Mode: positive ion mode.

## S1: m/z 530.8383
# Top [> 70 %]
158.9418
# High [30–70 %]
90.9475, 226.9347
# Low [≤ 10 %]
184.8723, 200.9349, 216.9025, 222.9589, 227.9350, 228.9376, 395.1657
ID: Likely inorganic or metal-containing ion. Eluted at 9.7 min.

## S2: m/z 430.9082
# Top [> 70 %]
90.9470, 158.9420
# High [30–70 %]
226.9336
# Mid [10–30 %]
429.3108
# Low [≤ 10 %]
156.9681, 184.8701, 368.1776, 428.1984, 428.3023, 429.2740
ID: Likely inorganic or metal-containing ion. Eluted at 10.0 min.

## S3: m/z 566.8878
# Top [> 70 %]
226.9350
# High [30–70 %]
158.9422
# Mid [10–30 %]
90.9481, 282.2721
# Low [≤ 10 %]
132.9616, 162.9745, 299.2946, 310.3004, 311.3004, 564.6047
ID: Likely inorganic or metal-containing ion. Eluted at 10.0 min.

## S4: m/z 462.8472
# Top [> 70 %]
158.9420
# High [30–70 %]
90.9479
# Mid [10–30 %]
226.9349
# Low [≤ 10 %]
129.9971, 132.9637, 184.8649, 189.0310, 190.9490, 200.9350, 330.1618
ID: Likely inorganic or metal-containing ion. Eluted at 9.9 min.

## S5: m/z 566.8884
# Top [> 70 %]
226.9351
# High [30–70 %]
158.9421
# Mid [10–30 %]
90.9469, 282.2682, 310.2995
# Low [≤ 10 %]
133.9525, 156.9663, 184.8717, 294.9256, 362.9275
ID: Likely inorganic or metal-containing ion. Eluted at 9.9 min.

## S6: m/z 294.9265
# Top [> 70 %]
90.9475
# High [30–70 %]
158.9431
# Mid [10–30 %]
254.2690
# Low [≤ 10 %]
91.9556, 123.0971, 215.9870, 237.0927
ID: Likely inorganic or metal-containing ion. Eluted at 9.9 min.

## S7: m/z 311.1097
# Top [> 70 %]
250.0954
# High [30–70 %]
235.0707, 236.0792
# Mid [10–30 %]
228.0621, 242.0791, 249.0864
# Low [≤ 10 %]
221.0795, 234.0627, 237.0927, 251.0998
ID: Likely metal adduct ion. Eluted at 6.8 min.

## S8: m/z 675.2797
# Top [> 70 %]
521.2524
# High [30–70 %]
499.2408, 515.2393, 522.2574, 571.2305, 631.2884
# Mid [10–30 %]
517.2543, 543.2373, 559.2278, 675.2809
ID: Likely formula C37H40N4O7 ([M+Na]+, ion C37H40N4NaO7+). This ion alone may not settle the call. Eluted at 7.1 min.
Annotated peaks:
- 631.2884 = C36H40N4NaO5+ loss of CO2
- 675.2809 = C37H40N4NaO7+ (precursor)

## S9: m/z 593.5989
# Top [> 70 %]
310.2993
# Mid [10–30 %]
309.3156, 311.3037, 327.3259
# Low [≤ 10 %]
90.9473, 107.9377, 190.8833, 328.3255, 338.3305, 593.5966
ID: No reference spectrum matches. Formula candidates: C38H77N2O2+ (score 0.25, explains 59%). Eluted at 9.3 min.

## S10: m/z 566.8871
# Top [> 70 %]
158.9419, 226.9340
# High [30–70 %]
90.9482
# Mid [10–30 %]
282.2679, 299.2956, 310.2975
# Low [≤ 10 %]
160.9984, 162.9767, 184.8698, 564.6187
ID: Likely inorganic or metal-containing ion. Eluted at 9.9 min.

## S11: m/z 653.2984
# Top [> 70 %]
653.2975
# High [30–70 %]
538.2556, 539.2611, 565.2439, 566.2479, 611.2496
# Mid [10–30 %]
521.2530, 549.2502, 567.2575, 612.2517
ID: Likely formula C37H40N4O7 ([M+H]+, ion C37H41N4O7+). Eluted at 7.1 min.
Annotated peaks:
- 549.2502 = C33H33N4O4+
- 565.2439 = C33H33N4O5+ loss of C4H8O2
- 567.2575 = C33H35N4O5+ loss of C4H6O2
- 611.2496 = C34H35N4O7+ loss of C3H6
- 653.2975 = C37H41N4O7+ (precursor)

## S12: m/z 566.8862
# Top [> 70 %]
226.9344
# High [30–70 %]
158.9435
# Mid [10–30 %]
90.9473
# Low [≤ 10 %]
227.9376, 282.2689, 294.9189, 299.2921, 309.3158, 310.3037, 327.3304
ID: Likely inorganic or metal-containing ion. Eluted at 10.0 min.

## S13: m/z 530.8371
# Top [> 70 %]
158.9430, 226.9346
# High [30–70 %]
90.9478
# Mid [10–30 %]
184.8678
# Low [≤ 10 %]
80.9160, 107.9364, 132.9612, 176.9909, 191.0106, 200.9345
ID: Likely inorganic or metal-containing ion. Eluted at 9.7 min.

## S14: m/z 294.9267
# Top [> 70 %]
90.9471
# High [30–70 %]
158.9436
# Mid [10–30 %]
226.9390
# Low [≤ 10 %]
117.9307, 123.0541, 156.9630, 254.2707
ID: Likely inorganic or metal-containing ion. Eluted at 9.8 min.

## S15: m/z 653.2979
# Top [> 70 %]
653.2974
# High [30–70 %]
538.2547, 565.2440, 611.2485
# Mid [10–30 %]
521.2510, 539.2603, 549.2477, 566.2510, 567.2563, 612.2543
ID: Likely formula C37H40N4O7 ([M+H]+, ion C37H41N4O7+). Eluted at 7.2 min.
Annotated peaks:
- 549.2477 = C33H33N4O4+
- 565.2440 = C33H33N4O5+ loss of C4H8O2
- 566.2510 = C35H36NO6+ loss of C2H5N3O
- 567.2563 = C33H35N4O5+ loss of C4H6O2
- 611.2485 = C34H35N4O7+ loss of C3H6
- 653.2974 = C37H41N4O7+ (precursor)

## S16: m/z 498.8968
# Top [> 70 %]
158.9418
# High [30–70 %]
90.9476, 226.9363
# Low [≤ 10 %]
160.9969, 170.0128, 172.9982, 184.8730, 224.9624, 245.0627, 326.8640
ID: Likely inorganic or metal-containing ion. Eluted at 10.0 min.

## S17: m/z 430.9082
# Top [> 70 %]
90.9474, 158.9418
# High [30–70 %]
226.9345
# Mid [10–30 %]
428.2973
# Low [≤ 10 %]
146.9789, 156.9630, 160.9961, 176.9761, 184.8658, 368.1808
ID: Likely inorganic or metal-containing ion. Eluted at 10.1 min.

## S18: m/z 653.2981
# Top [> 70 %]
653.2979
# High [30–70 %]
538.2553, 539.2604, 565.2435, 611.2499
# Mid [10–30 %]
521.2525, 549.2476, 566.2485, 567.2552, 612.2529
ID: Likely formula C37H40N4O7 ([M+H]+, ion C37H41N4O7+). Eluted at 7.1 min.
Annotated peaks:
- 549.2476 = C33H33N4O4+
- 565.2435 = C33H33N4O5+ loss of C4H8O2
- 566.2485 = C35H36NO6+ loss of C2H5N3O
- 567.2552 = C33H35N4O5+ loss of C4H6O2
- 611.2499 = C34H35N4O7+ loss of C3H6
- 653.2979 = C37H41N4O7+ (precursor)

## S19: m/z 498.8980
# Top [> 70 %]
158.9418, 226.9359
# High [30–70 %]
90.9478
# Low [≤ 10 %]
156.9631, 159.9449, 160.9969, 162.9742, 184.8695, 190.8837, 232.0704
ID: Likely inorganic or metal-containing ion. Eluted at 10.0 min.

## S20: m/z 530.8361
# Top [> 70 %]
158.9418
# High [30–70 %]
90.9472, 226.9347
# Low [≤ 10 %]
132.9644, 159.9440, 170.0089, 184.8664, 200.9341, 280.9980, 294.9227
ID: Likely inorganic or metal-containing ion. Eluted at 9.7 min.

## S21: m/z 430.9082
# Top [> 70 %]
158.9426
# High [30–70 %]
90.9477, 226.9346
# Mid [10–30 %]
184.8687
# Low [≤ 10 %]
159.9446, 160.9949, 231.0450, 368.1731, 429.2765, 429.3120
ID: Likely inorganic or metal-containing ion. Eluted at 10.0 min.

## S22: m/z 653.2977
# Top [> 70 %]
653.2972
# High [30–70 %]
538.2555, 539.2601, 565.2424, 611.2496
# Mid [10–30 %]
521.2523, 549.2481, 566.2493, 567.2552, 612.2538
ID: Likely formula C37H40N4O7 ([M+H]+, ion C37H41N4O7+). Eluted at 7.1 min.
Annotated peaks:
- 549.2481 = C33H33N4O4+
- 565.2424 = C33H33N4O5+ loss of C4H8O2
- 566.2493 = C35H36NO6+ loss of C2H5N3O
- 567.2552 = C33H35N4O5+ loss of C4H6O2
- 611.2496 = C34H35N4O7+ loss of C3H6
- 653.2972 = C37H41N4O7+ (precursor)

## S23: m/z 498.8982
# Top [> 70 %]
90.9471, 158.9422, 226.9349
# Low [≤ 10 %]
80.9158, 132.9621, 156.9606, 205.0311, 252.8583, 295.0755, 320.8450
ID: Likely inorganic or metal-containing ion. Eluted at 10.0 min.

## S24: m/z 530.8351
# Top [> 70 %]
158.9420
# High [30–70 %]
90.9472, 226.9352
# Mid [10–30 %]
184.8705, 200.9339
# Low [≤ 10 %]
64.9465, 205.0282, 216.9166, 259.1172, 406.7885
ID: Likely inorganic or metal-containing ion. Eluted at 9.7 min.

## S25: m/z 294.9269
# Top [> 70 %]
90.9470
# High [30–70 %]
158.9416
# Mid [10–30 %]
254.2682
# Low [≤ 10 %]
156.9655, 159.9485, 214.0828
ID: Likely inorganic or metal-containing ion. Eluted at 10.0 min.

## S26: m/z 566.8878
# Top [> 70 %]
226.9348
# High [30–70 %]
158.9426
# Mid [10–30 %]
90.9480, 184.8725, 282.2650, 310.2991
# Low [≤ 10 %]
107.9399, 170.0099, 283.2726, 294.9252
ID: Likely inorganic or metal-containing ion. Eluted at 9.9 min.

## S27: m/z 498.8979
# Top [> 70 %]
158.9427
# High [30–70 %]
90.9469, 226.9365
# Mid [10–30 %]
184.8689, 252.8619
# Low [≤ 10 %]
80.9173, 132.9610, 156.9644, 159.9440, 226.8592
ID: Likely inorganic or metal-containing ion. Eluted at 9.9 min.

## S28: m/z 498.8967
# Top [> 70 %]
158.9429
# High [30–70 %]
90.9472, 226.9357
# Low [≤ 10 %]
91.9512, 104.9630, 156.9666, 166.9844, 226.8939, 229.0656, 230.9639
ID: Likely inorganic or metal-containing ion. Eluted at 9.9 min.

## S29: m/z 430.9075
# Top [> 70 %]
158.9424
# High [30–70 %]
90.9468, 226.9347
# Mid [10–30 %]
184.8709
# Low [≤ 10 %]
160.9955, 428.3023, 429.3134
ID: Likely inorganic or metal-containing ion. Eluted at 9.7 min.

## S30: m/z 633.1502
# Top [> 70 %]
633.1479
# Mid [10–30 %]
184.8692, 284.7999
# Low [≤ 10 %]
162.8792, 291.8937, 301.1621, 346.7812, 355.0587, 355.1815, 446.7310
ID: Ion formula probably C27H30NaO16+. This scan alone may not settle the call. Eluted at 7.9 min.

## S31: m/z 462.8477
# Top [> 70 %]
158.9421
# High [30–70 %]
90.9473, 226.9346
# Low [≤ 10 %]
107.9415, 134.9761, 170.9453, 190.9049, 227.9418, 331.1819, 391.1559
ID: Likely inorganic or metal-containing ion. Eluted at 9.7 min.

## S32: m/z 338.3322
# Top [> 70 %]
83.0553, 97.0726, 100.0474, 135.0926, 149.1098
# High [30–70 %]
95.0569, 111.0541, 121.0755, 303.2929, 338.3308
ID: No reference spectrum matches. No formula scored well. Mass differences fit H2O + NH3 to 303.2929. By mass alone: 121.0755 C7H9N2+. Eluted at 8.0 min.

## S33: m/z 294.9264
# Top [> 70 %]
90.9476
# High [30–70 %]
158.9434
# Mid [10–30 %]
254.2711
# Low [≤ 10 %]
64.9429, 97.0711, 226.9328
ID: Likely inorganic or metal-containing ion. Eluted at 9.9 min.

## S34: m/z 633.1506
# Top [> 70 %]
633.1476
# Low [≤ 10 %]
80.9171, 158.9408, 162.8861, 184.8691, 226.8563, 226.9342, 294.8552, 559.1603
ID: Ion formula probably C27H30NaO16+. This scan alone may not settle the call. Eluted at 7.9 min.

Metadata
Study organism: Rivulariaceae
Mass spectrometer: maXis
Sample: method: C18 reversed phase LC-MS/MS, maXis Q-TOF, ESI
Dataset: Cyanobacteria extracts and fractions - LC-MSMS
